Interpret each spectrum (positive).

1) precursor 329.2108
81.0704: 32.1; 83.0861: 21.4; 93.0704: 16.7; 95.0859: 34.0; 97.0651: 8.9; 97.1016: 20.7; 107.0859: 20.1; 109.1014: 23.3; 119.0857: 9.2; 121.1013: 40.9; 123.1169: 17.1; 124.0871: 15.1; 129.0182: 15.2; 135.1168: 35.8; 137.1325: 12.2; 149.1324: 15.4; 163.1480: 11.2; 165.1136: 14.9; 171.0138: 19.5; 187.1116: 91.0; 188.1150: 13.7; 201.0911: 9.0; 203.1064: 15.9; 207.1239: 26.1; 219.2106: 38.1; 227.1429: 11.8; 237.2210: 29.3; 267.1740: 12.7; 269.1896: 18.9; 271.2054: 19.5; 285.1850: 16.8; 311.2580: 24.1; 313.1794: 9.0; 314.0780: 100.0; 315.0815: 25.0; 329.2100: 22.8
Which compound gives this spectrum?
Tentative composition C21H29O3+. It comes off at 5.5 min.
Assigned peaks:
- 81.0704 C6H9+
- 83.0861 C6H11+
- 93.0704 C7H9+
- 95.0859 C7H11+
- 97.0651 C6H9O+
- 97.1016 C7H13+
- 107.0859 C8H11+
- 109.1014 C8H13+
- 119.0857 C9H11+
- 123.1169 C9H15+
- 135.1168 C10H15+ loss of C11H14O3
- 137.1325 C10H17+ loss of C11H12O3
- 149.1324 C11H17+ loss of C10H12O3
- 163.1480 C12H19+ loss of C9H10O3
- 187.1116 C13H15O+ loss of C8H14O2
- 201.0911 C13H13O2+ loss of C8H16O
- 203.1064 C13H15O2+ loss of C8H14O
- 227.1429 C16H19O+ loss of C5H10O2
- 267.1740 C19H23O+ loss of C2H6O2
- 269.1896 C19H25O+ loss of C2H4O2
- 271.2054 C19H27O+ loss of C2H2O2
- 285.1850 C19H25O2+ loss of C2H4O
- 313.1794 C20H25O3+ loss of CH4
- 329.2100 C21H29O3+ (precursor)

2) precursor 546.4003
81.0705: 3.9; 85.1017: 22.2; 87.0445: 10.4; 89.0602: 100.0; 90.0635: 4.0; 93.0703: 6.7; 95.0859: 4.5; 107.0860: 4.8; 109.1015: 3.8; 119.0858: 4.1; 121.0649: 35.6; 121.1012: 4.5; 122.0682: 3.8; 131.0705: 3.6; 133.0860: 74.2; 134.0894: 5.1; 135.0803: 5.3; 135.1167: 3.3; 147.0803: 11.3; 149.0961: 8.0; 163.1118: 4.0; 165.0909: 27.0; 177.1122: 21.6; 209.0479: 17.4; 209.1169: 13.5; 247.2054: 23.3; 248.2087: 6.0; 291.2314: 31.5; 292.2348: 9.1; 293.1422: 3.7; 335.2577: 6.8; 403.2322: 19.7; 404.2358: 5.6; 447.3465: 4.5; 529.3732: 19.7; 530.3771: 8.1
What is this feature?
[M+NH4]+ of C29H52O8; a weak lead is CCCCCCCCCc1ccc(OCCOCCOCCOCCOCCOCCOCCO)cc1 or something close to it. It comes off at 5.4 min.
Structure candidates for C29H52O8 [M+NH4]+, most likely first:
- CCCCCCCCCc1ccc(OCCOCCOCCOCCOCCOCCOCCO)cc1 0.22
- CCCCCCC(C)(C)c1ccc(OCCOCCOCCOCCOCCOCCOCCO)cc1 0.18
- other 0.60
Assigned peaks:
- 85.1017 C6H13+
- 87.0445 C4H7O2+
- 93.0703 C7H9+
- 95.0859 C7H11+
- 107.0860 C8H11+
- 119.0858 C9H11+
- 121.0649 C8H9O+
- 135.0803 C9H11O+
- 147.0803 C10H11O+
- 149.0961 C10H13O+
- 163.1118 C11H15O+
- 165.0909 C10H13O2+
- 209.1169 C12H17O3+
- 247.2054 C17H27O+
- 291.2314 C19H31O2+
- 403.2322 C20H35O8+ loss of C9H21N
- 447.3465 C28H47O4+ loss of CH9NO4
- 529.3732 C29H53O8+ loss of NH3

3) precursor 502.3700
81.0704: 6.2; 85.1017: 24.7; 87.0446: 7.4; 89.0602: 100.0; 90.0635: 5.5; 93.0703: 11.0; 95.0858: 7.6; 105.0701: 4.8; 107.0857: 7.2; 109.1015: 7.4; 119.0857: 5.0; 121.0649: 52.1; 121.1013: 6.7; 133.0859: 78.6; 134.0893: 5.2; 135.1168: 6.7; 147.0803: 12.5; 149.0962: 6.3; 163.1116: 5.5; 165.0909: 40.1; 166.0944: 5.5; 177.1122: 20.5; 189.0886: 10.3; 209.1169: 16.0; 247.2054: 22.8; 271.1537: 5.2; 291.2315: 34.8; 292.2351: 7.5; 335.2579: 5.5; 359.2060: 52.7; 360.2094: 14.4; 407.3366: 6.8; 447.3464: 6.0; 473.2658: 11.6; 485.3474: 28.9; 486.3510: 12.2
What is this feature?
Low-mass fragments fit 149.0962 C10H13O+, 135.1168 C10H15+, 133.0859 C6H13O3+, 121.0649 C8H9O+, 119.0857 C9H11+, 109.1015 C8H13+, 107.0857 C8H11+, 95.0858 C7H11+, 93.0703 C7H9+, 89.0602 C4H9O2+, 87.0446 C4H7O2+, 85.1017 C6H13+, 81.0704 C6H9+. Ranked ion formulas (unconfirmed): C25H53NNaO7+ (80% of fragment height). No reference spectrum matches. It comes off at 5.4 min.

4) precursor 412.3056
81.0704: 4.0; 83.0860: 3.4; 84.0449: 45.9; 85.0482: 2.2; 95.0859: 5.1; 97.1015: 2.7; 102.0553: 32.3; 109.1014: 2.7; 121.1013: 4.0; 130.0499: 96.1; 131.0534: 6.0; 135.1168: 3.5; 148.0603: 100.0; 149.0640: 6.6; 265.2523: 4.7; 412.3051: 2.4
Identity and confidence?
A weak lead: FA 18:1 amide of glutamic acid, C23H41NO5, [M+H]+. It comes off at 5.5 min.
Assigned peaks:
- 84.0449 C4H6NO+
- 95.0859 C7H11+
- 102.0553 C4H8NO2+
- 130.0499 C5H8NO3+
- 148.0603 C5H10NO4+
- 265.2523 C18H33O+ loss of C5H9NO4
- 412.3051 C23H42NO5+ (precursor)

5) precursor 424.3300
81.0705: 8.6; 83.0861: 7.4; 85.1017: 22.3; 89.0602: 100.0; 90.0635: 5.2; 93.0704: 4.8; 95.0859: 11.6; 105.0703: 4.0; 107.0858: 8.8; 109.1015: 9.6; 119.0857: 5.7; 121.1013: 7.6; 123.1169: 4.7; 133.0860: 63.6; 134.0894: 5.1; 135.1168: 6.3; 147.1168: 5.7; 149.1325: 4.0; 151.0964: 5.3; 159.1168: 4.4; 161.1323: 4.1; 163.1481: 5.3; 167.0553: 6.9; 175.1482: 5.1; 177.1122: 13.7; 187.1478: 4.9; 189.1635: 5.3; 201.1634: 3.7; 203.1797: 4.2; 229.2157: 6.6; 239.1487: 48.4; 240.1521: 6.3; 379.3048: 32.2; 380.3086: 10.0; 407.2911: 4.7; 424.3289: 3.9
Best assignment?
Low-mass fragments fit 163.1481 C12H19+, 147.1168 C11H15+, 135.1168 C10H15+, 133.0860 C6H13O3+, 119.0857 C9H11+, 109.1015 C8H13+, 107.0858 C8H11+, 95.0859 C7H11+, 89.0602 C4H9O2+, 85.1017 C6H13+, 83.0861 C6H11+, 81.0705 C6H9+. No confident formula. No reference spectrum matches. It comes off at 5.4 min.

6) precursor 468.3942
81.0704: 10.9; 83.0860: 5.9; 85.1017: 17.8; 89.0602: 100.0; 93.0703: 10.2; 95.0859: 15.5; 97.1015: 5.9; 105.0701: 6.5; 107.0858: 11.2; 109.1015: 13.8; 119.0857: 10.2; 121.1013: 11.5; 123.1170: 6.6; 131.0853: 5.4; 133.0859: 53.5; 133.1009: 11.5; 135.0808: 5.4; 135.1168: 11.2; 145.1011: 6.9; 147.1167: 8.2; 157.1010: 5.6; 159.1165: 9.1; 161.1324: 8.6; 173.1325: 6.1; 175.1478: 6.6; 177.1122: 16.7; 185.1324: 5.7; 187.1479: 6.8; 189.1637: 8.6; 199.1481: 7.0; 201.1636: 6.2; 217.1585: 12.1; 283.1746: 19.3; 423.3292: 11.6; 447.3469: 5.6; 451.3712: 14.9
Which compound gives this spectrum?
Low-mass fragments fit 173.1325 C13H17+, 161.1324 C12H17+, 159.1165 C12H15+, 157.1010 C12H13+, 147.1167 C11H15+, 145.1011 C11H13+, 135.1168 C10H15+, 135.0808 C9H11O+, 133.1009 C10H13+, 133.0859 C6H13O3+, 131.0853 C10H11+, 123.1170 C9H15+, 119.0857 C9H11+, 109.1015 C8H13+, 107.0858 C8H11+, 105.0701 C8H9+, 97.1015 C7H13+, 95.0859 C7H11+, 93.0703 C7H9+, 89.0602 C4H9O2+, 85.1017 C6H13+, 83.0860 C6H11+, 81.0704 C6H9+. No confident formula. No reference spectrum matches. It comes off at 5.5 min.

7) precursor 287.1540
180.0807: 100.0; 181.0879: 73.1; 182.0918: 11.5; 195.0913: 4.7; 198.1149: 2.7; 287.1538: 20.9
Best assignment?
Ion C20H19N2+, likely [M+H]+ of C20H18N2; structure open. It comes off at 5.4 min.
Assigned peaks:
- 180.0807 C13H10N+ loss of C7H9N
- 181.0879 C13H11N+•
- 195.0913 C13H11N2+ loss of C7H8
- 287.1538 C20H19N2+ (precursor)

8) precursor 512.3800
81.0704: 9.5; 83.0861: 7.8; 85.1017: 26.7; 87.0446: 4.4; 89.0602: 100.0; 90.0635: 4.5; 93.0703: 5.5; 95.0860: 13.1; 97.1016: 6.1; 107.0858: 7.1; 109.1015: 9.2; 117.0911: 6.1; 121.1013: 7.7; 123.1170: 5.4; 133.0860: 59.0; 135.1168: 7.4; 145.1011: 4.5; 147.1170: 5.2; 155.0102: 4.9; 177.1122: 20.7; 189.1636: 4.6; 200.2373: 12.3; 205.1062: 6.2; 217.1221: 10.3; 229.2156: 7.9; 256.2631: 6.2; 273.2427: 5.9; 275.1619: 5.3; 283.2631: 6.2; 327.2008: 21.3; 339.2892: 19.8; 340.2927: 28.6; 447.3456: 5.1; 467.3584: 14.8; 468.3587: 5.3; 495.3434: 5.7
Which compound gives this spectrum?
Neutral losses: CH3NO to 467.3584. Low-mass fragments fit 147.1170 C11H15+, 135.1168 C10H15+, 133.0860 C6H13O3+, 123.1170 C9H15+, 117.0911 C6H13O2+, 109.1015 C8H13+, 107.0858 C8H11+, 97.1016 C7H13+, 95.0860 C7H11+, 93.0703 C7H9+, 89.0602 C4H9O2+, 85.1017 C6H13+, 83.0861 C6H11+, 81.0704 C6H9+. Ranked ion formulas (unconfirmed): C25H54NO9+ (85% of fragment height). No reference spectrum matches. It comes off at 5.4 min.

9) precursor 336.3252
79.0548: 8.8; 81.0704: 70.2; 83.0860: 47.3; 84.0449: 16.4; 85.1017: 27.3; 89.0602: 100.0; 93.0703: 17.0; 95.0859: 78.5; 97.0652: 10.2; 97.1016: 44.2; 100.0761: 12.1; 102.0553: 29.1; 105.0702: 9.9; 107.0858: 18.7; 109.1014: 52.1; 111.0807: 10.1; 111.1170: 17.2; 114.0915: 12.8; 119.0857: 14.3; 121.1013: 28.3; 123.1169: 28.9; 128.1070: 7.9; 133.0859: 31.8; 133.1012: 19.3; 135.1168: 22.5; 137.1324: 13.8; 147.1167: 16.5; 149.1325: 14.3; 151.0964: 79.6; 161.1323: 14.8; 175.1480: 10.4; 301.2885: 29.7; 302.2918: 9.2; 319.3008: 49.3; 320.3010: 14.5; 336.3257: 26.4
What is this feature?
Tentative composition C22H42NO+. It comes off at 5.5 min.
Assigned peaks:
- 79.0548 C6H7+
- 81.0704 C6H9+
- 83.0860 C6H11+
- 84.0449 C4H6NO+
- 85.1017 C6H13+
- 93.0703 C7H9+
- 95.0859 C7H11+
- 97.0652 C6H9O+
- 97.1016 C7H13+
- 100.0761 C5H10NO+
- 105.0702 C8H9+
- 107.0858 C8H11+
- 109.1014 C8H13+
- 111.0807 C7H11O+
- 111.1170 C8H15+
- 114.0915 C6H12NO+
- 119.0857 C9H11+
- 123.1169 C9H15+
- 128.1070 C7H14NO+
- 133.1012 C10H13+
- 135.1168 C10H15+
- 137.1324 C10H17+ loss of C12H25NO
- 147.1167 C11H15+ loss of C11H27NO
- 149.1325 C11H17+ loss of C11H25NO
- 161.1323 C12H17+ loss of C10H25NO
- 175.1480 C13H19+ loss of C9H23NO
- 301.2885 C22H37+ loss of H2O + NH3
- 319.3008 C22H39O+ loss of NH3
- 336.3257 C22H42NO+ (precursor)

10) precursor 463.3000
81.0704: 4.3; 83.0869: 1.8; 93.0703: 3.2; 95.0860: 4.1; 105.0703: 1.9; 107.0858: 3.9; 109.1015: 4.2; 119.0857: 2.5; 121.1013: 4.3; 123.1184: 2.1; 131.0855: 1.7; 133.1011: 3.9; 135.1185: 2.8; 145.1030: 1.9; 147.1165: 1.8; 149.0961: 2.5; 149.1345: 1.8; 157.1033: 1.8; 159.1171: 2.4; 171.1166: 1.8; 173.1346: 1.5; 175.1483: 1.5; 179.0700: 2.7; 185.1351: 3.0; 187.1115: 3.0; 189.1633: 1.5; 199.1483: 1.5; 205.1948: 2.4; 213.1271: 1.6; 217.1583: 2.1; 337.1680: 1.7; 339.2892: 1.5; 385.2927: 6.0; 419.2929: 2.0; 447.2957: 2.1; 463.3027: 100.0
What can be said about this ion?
Low-mass fragments fit 171.1166 C13H15+, 159.1171 C12H15+, 149.0961 C10H13O+, 147.1165 C11H15+, 133.1011 C10H13+, 131.0855 C10H11+, 119.0857 C9H11+, 109.1015 C8H13+, 107.0858 C8H11+, 105.0703 C8H9+, 95.0860 C7H11+, 93.0703 C7H9+, 81.0704 C6H9+. No confident formula. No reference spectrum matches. It comes off at 5.4 min.

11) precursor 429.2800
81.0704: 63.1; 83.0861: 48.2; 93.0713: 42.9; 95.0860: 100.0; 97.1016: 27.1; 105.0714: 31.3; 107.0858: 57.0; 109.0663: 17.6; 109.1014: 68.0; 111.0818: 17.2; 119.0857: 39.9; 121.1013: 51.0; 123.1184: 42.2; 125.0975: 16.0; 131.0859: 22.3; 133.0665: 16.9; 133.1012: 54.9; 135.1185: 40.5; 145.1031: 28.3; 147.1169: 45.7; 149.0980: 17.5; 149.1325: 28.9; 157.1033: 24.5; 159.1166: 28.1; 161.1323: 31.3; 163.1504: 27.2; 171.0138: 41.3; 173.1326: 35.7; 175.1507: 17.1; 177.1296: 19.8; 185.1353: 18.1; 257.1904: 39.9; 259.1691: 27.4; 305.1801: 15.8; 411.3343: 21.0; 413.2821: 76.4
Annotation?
Low-mass fragments fit 173.1326 C13H17+, 161.1323 C12H17+, 159.1166 C12H15+, 149.1325 C11H17+, 147.1169 C11H15+, 133.1012 C10H13+, 131.0859 C10H11+, 119.0857 C9H11+, 109.1014 C8H13+, 107.0858 C8H11+, 97.1016 C7H13+, 95.0860 C7H11+, 83.0861 C6H11+, 81.0704 C6H9+. No confident formula. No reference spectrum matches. It comes off at 5.4 min.

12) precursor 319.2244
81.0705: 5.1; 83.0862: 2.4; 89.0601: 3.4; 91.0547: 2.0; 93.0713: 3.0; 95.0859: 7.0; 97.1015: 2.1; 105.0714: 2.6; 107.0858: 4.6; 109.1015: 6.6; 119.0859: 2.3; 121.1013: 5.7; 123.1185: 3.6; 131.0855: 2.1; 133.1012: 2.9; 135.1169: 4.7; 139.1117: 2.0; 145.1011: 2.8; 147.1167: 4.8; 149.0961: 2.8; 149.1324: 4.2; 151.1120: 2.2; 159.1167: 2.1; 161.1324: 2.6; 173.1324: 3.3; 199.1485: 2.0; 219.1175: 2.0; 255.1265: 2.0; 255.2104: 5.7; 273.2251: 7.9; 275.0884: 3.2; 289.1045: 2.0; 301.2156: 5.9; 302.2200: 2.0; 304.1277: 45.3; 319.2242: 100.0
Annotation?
The ion is C18H32NaO3+. Another ion of the same compound would help confirm this. It comes off at 5.4 min.

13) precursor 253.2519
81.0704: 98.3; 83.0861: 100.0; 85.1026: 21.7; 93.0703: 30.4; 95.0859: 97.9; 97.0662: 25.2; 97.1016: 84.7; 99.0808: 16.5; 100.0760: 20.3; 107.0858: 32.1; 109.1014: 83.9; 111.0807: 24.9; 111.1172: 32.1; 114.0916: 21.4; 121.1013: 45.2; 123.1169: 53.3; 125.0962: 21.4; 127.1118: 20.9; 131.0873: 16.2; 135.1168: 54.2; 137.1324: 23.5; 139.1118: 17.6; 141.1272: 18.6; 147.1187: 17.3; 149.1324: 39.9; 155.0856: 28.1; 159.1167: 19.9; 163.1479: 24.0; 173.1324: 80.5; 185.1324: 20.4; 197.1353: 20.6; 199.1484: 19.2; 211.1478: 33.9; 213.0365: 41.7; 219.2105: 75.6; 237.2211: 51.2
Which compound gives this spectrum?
The ion is C17H33O+. This scan alone may not settle the call. It comes off at 5.5 min.
Assigned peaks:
- 81.0704 C6H9+ loss of C11H24O
- 83.0861 C6H11+ loss of C11H22O
- 93.0703 C7H9+ loss of C10H24O
- 95.0859 C7H11+ loss of C10H22O
- 97.1016 C7H13+ loss of C10H20O
- 99.0808 C6H11O+ loss of C11H22
- 107.0858 C8H11+ loss of C9H22O
- 109.1014 C8H13+ loss of C9H20O
- 111.0807 C7H11O+ loss of C10H22
- 111.1172 C8H15+ loss of C9H18O
- 123.1169 C9H15+ loss of C8H18O
- 125.0962 C8H13O+ loss of C9H20
- 127.1118 C8H15O+ loss of C9H18
- 135.1168 C10H15+ loss of C7H18O
- 137.1324 C10H17+ loss of C7H16O
- 139.1118 C9H15O+ loss of C8H18
- 141.1272 C9H17O+ loss of C8H16
- 219.2105 C16H27+ loss of CH6O
- 237.2211 C16H29O+ loss of CH4

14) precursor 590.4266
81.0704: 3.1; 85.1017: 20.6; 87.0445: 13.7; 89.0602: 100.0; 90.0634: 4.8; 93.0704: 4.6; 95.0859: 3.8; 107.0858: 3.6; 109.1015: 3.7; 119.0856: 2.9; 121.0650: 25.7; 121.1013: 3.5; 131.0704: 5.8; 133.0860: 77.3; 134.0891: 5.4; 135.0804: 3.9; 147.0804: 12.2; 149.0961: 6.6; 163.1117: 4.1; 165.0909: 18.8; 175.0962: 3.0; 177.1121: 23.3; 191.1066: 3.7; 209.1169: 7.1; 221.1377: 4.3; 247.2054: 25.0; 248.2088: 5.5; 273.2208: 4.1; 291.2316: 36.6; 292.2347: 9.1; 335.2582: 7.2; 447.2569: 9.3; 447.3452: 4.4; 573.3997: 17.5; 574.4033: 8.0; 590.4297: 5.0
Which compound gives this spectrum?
[M+NH4]+ of C31H56O9; a weak lead is CCCCCCCCCc1ccc(OCCOCCOCCOCCOCCOCCOCCOCCO)cc1 or something close to it. It comes off at 5.4 min.
Structure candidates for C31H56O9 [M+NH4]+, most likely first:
- CCCCCCCCCc1ccc(OCCOCCOCCOCCOCCOCCOCCOCCO)cc1 0.30
- CCCCCCC(C)(C)c1ccc(OCCOCCOCCOCCOCCOCCOCCOCCO)cc1 0.20
- other 0.50
Assigned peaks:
- 85.1017 C6H13+
- 87.0445 C4H7O2+
- 93.0704 C7H9+
- 121.0650 C8H9O+
- 131.0704 C6H11O3+
- 147.0804 C10H11O+
- 149.0961 C10H13O+
- 163.1117 C11H15O+
- 165.0909 C10H13O2+
- 209.1169 C12H17O3+
- 247.2054 C17H27O+
- 273.2208 C19H29O+
- 291.2316 C19H31O2+
- 573.3997 C31H57O9+ loss of NH3
- 590.4297 C31H60NO9+ (precursor)

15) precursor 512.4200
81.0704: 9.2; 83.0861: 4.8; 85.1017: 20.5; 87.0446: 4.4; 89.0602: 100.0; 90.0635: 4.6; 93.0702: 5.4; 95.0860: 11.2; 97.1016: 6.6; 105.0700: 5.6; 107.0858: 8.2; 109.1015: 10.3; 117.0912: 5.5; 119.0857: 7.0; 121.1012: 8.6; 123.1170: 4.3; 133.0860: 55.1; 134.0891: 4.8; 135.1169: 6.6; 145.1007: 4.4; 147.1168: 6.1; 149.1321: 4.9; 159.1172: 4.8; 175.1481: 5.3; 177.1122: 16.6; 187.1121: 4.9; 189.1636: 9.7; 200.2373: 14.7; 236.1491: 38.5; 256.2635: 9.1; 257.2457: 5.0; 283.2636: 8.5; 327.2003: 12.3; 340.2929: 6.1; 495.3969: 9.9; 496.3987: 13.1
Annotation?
Low-mass fragments fit 147.1168 C11H15+, 135.1169 C10H15+, 133.0860 C6H13O3+, 119.0857 C9H11+, 117.0912 C6H13O2+, 109.1015 C8H13+, 107.0858 C8H11+, 105.0700 C8H9+, 97.1016 C7H13+, 95.0860 C7H11+, 93.0702 C7H9+, 89.0602 C4H9O2+, 85.1017 C6H13+, 81.0704 C6H9+. No confident formula. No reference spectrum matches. It comes off at 5.5 min.

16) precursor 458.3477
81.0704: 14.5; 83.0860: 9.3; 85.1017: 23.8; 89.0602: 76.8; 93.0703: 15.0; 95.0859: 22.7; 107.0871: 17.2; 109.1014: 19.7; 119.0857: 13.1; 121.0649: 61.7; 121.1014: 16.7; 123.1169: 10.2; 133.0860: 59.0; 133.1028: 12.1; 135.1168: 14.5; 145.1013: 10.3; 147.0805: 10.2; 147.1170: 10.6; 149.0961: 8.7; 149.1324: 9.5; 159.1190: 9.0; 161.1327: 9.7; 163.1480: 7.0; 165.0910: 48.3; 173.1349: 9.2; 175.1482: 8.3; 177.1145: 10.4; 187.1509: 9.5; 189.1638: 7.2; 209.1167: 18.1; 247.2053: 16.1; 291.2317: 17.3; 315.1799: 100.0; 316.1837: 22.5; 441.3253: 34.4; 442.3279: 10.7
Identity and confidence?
[M+NH4]+ of C25H44O6; a weak lead is CCCCCCCCCc1ccc(OCCOCCOCCOCCOCCO)cc1 or something close to it. Class: Benzene and substituted derivatives. It comes off at 5.4 min.
Structure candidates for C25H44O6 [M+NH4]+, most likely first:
- CCCCCCC(C)(C)c1ccc(OCCOCCOCCOCCOCCO)cc1 0.28
- CCCCCCCCCc1ccc(OCCOCCOCCOCCOCCO)cc1 0.14
- other 0.58
Assigned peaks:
- 81.0704 C6H9+
- 83.0860 C6H11+
- 85.1017 C6H13+
- 93.0703 C7H9+
- 95.0859 C7H11+
- 109.1014 C8H13+
- 119.0857 C9H11+
- 121.0649 C8H9O+
- 123.1169 C9H15+
- 135.1168 C10H15+
- 145.1013 C11H13+
- 147.0805 C10H11O+
- 147.1170 C11H15+
- 149.0961 C10H13O+
- 149.1324 C11H17+
- 161.1327 C12H17+
- 163.1480 C12H19+
- 165.0910 C10H13O2+
- 175.1482 C13H19+
- 189.1638 C14H21+
- 209.1167 C12H17O3+
- 247.2053 C17H27O+
- 315.1799 C16H27O6+ loss of C9H21N

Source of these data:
Source given for the study: Homo sapiens
Acquired on: Q Exactive
Preparation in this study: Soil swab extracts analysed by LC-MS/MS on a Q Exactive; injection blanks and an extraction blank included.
Material: soil beneath corpse left hip
Health: pre rupture
Treatment: corpse decomposition
Time: 4 days since placement
Setting: pine forest
Title: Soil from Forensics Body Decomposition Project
Tags: Corpse, Swab, Decomposition
